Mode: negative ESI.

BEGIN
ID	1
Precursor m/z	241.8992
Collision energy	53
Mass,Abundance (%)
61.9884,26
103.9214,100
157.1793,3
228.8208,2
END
Reads as inorganic or metal-containing ion. Retention time: 21.6 min.

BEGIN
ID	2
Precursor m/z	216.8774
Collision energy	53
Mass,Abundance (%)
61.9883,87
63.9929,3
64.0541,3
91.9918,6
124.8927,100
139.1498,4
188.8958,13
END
Reads as inorganic or metal-containing ion. Retention time: 21.6 min.

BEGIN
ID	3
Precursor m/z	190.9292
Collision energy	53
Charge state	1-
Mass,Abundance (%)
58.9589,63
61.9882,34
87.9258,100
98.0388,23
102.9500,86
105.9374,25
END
Reads as inorganic or metal-containing ion. Retention time: 21.0 min.

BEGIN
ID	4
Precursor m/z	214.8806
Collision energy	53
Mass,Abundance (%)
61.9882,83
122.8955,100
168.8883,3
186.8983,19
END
Reads as inorganic or metal-containing ion. Retention time: 21.1 min.

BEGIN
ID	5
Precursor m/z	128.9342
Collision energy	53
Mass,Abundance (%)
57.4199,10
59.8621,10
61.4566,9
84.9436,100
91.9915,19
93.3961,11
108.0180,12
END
Reads as inorganic or metal-containing ion. This scan alone may not settle the call. Retention time: 21.4 min.

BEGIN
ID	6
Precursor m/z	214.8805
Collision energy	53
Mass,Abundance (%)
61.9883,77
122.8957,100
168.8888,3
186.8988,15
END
Reads as inorganic or metal-containing ion. Retention time: 21.4 min.

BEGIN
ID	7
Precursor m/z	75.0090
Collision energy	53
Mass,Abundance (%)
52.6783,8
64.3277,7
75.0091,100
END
Ion formula C2H3O3-; adduct and structure open. This scan alone may not settle the call. Retention time: 21.0 min.

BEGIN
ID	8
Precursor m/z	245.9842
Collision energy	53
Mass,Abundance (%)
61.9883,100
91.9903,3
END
Candidate ion formulas, none certain: C4H9NO7PS-, score 0.27. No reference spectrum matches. Retention time: 21.1 min.

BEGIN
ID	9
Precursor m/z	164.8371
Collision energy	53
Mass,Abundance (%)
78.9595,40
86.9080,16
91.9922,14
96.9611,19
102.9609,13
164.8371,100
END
Reads as inorganic or metal-containing ion. Retention time: 21.2 min.

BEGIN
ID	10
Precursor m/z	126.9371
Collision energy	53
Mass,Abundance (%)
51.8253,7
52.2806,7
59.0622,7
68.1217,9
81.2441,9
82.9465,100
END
Reads as inorganic or metal-containing ion. This scan alone may not settle the call. Retention time: 21.2 min.

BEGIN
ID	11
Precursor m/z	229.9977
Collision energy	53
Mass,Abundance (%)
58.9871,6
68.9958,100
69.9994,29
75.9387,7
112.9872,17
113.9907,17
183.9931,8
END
Ion formula probably C4H3F6O4-. What was isolated is the M+1 isotope of that ion. Retention time: 21.1 min.

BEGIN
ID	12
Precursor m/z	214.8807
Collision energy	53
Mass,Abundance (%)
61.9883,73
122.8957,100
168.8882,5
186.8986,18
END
Reads as inorganic or metal-containing ion. This scan alone may not settle the call. Retention time: 21.8 min.

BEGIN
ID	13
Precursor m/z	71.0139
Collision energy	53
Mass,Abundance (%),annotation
53.0032,8,C3HO- (loss of H2O)
56.3298,6,
71.0140,100,C3H3O2- (precursor)
END
Ion C3H3O2-, likely [M-H]- of C3H4O2; structure open. This scan alone may not settle the call. Retention time: 20.9 min.
Chance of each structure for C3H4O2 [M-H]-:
  Acrylic acid, C=CC(=O)O 0.26
  Malondialdehyde, O=CCC=O 0.05
  2-Hydroxyprop-2-enal, C=C(O)C=O 0.03
  something else 0.66

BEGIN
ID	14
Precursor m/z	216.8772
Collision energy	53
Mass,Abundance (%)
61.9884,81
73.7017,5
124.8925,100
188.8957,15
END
Reads as inorganic or metal-containing ion. Retention time: 21.1 min.

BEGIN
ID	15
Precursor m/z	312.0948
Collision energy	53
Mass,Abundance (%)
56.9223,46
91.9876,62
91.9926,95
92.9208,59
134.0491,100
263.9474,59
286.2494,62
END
Tentatively Adenosine, Nc1ncnc2c1ncn2C1OC(CO)C(O)C1O (C10H13N5O4, [M+HCOO]-). Some main peaks are unassigned, so the spectrum may be mixed. Retention time: 21.1 min.

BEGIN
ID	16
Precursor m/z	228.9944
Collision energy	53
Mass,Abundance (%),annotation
68.9959,100,CF3- (loss of C3H3F3O4)
112.9871,29,
182.9895,8,C3HF6O2- (loss of CH2O2)
END
Ion formula probably C4H3F6O4-. Retention time: 21.3 min.

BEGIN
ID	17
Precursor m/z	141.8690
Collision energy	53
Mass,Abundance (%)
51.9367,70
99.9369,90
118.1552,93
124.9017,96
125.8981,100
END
Reads as inorganic or metal-containing ion. Retention time: 21.1 min.

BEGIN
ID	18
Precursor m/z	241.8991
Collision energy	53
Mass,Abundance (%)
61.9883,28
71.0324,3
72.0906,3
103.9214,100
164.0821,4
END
Reads as inorganic or metal-containing ion. This scan alone may not settle the call. Retention time: 21.2 min.

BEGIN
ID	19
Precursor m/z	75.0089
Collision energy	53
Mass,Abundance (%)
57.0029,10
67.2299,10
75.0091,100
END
Ion formula C2H3O3-; adduct and structure open. This scan alone may not settle the call. Retention time: 21.4 min.

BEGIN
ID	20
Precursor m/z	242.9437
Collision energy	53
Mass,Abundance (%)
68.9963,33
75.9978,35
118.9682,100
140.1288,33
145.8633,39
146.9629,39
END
Reads as inorganic or metal-containing ion. This scan alone may not settle the call. Retention time: 21.2 min.

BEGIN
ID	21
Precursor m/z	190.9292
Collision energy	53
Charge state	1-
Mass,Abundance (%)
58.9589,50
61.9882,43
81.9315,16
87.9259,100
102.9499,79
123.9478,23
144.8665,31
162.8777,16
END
Reads as inorganic or metal-containing ion. Retention time: 21.4 min.

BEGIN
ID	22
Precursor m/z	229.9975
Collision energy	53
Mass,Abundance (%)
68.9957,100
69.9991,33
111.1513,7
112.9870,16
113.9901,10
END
Ion formula probably C4H3F6O4-. What was isolated is the M+1 isotope of that ion. Retention time: 21.5 min.

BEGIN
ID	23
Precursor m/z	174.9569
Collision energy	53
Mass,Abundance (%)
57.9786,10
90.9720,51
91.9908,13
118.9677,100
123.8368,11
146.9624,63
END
Likely calcium adduct ion: CaC3H3O6-. Retention time: 21.3 min.

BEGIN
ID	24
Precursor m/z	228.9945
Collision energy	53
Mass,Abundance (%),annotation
68.9958,100,CF3- (loss of C3H3F3O4)
112.9870,28,
182.9895,7,C3HF6O2- (loss of CH2O2)
END
Ion formula probably C4H3F6O4-. Retention time: 21.7 min.

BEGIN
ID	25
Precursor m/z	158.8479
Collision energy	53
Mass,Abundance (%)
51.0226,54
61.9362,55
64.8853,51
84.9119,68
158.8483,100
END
Reads as inorganic or metal-containing ion. Retention time: 21.0 min.

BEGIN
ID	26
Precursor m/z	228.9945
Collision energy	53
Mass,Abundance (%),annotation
68.9958,100,CF3- (loss of C3H3F3O4)
112.9871,28,
182.9898,7,C3HF6O2- (loss of CH2O2)
END
Ion formula probably C4H3F6O4-. Retention time: 21.0 min.

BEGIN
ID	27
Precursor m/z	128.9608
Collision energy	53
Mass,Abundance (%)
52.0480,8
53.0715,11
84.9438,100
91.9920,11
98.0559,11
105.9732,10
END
Reads as inorganic or metal-containing ion. This scan alone may not settle the call. The spectrum may be mixed. Retention time: 21.7 min.

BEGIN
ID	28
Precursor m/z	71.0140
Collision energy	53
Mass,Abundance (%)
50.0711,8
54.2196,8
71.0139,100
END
Ion formula C3H3O2-; adduct and structure open. This scan alone may not settle the call. Retention time: 21.8 min.

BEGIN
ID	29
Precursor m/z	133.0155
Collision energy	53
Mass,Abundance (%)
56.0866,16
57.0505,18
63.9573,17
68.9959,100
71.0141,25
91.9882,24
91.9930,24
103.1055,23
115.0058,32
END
Neutral losses: H2O to 115.0058. Fragments with one fitting formula: 71.0141 C3H3O2-. No confident formula. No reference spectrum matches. The spectrum may be mixed. Retention time: 21.5 min.

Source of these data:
Sample origin: Mus musculus
Instrument: Thermo Q Exactive Orbitrap
Preparation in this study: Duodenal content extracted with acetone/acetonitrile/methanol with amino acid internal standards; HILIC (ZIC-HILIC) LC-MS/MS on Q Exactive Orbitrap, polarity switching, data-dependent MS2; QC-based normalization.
Time: 4 h after injection
Dose: 3 µg per mouse
Treatment: intracerebroventricular leptin
Material: duodenum intestinal content
Run details: sample source: Intestinal content
Data set: Rapid modulation of gut microbiota composition by hypothalamic circuits in mice
